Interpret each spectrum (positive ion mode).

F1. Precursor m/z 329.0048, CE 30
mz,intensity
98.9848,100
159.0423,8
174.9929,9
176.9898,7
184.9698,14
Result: Candidate ion formulas, none certain: C7H11ClN4O7P+ 0.11. Retention 36.9 min.

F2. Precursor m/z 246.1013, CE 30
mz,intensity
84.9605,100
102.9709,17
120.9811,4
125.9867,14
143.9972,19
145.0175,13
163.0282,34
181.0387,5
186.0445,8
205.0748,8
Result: Likely calcium adduct ion: CaC9H20NO4+. Confidence 0.85. Retention 36.9 min.

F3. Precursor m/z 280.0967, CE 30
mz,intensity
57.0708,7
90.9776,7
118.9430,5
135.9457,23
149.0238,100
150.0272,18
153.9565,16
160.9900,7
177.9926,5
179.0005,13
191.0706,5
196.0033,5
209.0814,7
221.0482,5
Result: Candidate ion formulas, none certain: C17H14NO3+ 0.53. The first would be C17H13NO3 as [M+H]+. If C17H14NO3+: fragment formulas: 191.0706 C11H11O3+, 149.0238 C8H5O3+. Retention 37.0 min.

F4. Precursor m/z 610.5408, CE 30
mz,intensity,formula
69.0707,41,C5H9+
81.0708,56,C6H9+
83.0865,42,C6H11+
91.0581,65,
95.0866,68,C7H11+
109.1019,42,C8H13+
239.0954,55,
285.0099,54,
311.2586,76,C19H35O3+
313.2742,100,C19H37O3+
337.2739,65,C21H37O3+
339.2901,80,C21H39O3+
355.0707,93,
575.5029,40,
Result: Ion C37H72NO5+, likely [M+NH4]+ of C37H68O5; structure open. Class: Glycerolipids. Confidence 0.96. The spectrum may be mixed. Retention 37.0 min.

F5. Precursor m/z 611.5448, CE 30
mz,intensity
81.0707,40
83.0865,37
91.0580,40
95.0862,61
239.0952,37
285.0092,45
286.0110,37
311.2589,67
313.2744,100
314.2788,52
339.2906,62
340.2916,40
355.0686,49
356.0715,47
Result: Ion formula C37H72NO5+; adduct and structure open. The selected precursor is its M+1 isotope peak. The spectrum may be mixed. Retention 37.0 min.

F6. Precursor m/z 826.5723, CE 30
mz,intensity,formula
86.0972,40,C5H12N+
120.1233,19,
162.9557,100,C2H5KO4P+
274.1299,21,
Result: Likely the lipid PC 36:1 (C44H86NO8P, [M+K]+). Another ion of the same compound would help confirm this. Confidence 0.75. Retention 37.0 min.

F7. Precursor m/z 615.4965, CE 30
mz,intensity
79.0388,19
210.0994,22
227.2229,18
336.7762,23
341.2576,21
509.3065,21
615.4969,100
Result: Ion formula C37H68NaO5+; adduct and structure open. Another ion of the same compound would help confirm this. Retention 37.0 min.

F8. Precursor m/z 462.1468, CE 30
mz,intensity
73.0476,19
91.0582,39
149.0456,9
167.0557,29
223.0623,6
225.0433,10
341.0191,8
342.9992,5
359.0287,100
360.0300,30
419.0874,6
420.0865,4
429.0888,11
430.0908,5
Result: Reads as siloxane background ion. Confidence 0.95. Retention 37.0 min.

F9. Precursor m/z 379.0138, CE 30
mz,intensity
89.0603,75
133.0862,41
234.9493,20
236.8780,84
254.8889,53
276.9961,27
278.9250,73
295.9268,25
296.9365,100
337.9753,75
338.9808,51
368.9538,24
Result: Reads as inorganic or metal-containing ion. Confidence 0.80. Retention 37.1 min.

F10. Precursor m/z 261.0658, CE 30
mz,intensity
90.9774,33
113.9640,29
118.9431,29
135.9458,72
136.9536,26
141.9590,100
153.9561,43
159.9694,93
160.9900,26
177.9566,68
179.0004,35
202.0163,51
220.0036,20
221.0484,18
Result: Likely iron adduct ion: FeC9H19NO4+. Confidence 0.83. Retention 37.1 min.

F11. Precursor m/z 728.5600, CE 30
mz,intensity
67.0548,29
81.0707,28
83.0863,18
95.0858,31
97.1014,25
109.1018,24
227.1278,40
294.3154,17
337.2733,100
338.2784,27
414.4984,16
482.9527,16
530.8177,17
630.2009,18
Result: Best ion formula, uncertain: C41H79NO7P+. Retention 37.1 min.

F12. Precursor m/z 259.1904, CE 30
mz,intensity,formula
57.0707,27,C4H9+
101.0604,58,C5H9O2+
111.0447,58,C6H7O2+
113.0600,12,C6H9O2+
122.9251,28,
129.0551,100,C6H9O3+
135.0333,23,
139.9631,11,
147.0655,59,C6H11O4+
157.9750,10,
174.9855,43,
175.0641,13,
177.0799,14,
185.1174,13,C10H17O3+ (loss of C4H10O)
Result: Tentatively dibutyladipate, CCCCOC(=O)CCCCC(=O)OCCCC (C14H26O4, [M+H]+). Confidence 0.54. Retention 37.2 min.
Candidates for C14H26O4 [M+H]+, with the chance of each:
dibutyladipate, CCCCOC(=O)CCCCC(=O)OCCCC: 0.54
Diisobutyl adipate, CC(C)COC(=O)CCCCC(=O)OCC(C)C: 0.19
something else: 0.27

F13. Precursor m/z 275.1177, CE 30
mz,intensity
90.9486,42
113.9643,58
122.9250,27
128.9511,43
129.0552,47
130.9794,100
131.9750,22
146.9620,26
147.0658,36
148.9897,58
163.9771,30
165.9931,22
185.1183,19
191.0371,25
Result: Likely iron adduct ion: FeC11H25NO3+. Confidence 0.91. Retention 37.2 min.

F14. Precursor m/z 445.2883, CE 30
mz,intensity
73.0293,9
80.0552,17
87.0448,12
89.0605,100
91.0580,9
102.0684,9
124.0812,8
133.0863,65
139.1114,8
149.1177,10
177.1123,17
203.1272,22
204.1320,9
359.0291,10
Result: Unassigned. Retention 37.2 min.

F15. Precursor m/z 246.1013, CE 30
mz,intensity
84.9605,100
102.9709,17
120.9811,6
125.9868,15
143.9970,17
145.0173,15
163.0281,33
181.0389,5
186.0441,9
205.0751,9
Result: Likely calcium adduct ion: CaC9H20NO4+. Confidence 0.85. Retention 37.2 min.

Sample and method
Species named by the depositors: Reticulitermes speratus
MS platform: Q Exactive
Sample: tissue: Primary king midgut content; sex: male; organism: Reticulitermes speratus; isolate: PKMC_MT548
